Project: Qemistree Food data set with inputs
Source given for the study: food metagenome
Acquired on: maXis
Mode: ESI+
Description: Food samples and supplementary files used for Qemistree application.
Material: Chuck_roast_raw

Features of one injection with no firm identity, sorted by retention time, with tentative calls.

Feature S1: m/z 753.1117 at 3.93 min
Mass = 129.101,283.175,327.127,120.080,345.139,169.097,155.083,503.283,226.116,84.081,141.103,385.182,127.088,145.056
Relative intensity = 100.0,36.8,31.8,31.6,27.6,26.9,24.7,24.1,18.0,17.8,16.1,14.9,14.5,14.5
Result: Low-mass fragments fit 141.103 C7H13N2O+, 84.081 C5H10N+. Possible markers: 84.081 (lysine or pipecolate immonium).

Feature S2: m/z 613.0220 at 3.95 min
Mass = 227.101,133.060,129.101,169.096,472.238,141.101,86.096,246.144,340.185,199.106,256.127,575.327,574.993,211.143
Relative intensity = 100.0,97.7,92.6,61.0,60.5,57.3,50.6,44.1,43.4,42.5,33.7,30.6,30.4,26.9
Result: Low-mass fragments fit 86.096 C5H12N+. Possible markers: 86.096 (leucine or isoleucine immonium).

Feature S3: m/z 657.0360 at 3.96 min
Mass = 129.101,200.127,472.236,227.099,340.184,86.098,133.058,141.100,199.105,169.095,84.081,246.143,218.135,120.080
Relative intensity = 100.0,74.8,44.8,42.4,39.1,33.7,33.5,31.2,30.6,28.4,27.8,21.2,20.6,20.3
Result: Low-mass fragments fit 86.098 C5H12N+, 84.081 C5H10N+. Possible markers: 86.098 (leucine or isoleucine immonium), 84.081 (lysine or pipecolate immonium).

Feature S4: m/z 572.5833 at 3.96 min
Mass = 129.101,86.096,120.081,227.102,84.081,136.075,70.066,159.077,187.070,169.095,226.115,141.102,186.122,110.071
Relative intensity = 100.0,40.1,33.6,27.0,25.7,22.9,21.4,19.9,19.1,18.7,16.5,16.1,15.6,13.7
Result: Low-mass fragments fit 86.096 C5H12N+, 84.081 C5H10N+, 70.066 C4H8N+. Possible markers: 86.096 (leucine or isoleucine immonium), 84.081 (lysine or pipecolate immonium), 70.066 (proline immonium).

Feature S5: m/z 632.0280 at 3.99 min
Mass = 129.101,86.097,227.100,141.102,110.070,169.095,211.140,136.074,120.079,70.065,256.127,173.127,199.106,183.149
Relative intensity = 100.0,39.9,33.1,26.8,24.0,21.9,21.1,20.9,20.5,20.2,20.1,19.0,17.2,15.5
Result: Low-mass fragments fit 86.097 C5H12N+, 70.065 C4H8N+. Possible markers: 86.097 (leucine or isoleucine immonium), 70.065 (proline immonium).

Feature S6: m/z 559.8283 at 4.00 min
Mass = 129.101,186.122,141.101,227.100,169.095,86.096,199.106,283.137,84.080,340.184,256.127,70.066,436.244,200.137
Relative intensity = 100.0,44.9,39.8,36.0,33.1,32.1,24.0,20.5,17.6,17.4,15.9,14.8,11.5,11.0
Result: Low-mass fragments fit 86.096 C5H12N+, 84.080 C5H10N+, 70.066 C4H8N+. Possible markers: 86.096 (leucine or isoleucine immonium), 84.080 (lysine or pipecolate immonium).

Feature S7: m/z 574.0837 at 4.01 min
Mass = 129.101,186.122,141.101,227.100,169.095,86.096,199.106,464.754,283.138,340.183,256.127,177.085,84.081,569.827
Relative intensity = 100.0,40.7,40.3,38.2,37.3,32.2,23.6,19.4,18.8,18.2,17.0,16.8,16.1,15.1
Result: Low-mass fragments fit 86.096 C5H12N+, 84.081 C5H10N+. Possible markers: 86.096 (leucine or isoleucine immonium), 84.081 (lysine or pipecolate immonium).

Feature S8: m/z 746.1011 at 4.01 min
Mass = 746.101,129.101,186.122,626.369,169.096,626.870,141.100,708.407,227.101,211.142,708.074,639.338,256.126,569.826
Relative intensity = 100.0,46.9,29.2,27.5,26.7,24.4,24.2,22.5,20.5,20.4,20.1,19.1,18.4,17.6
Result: No confident match or formula.
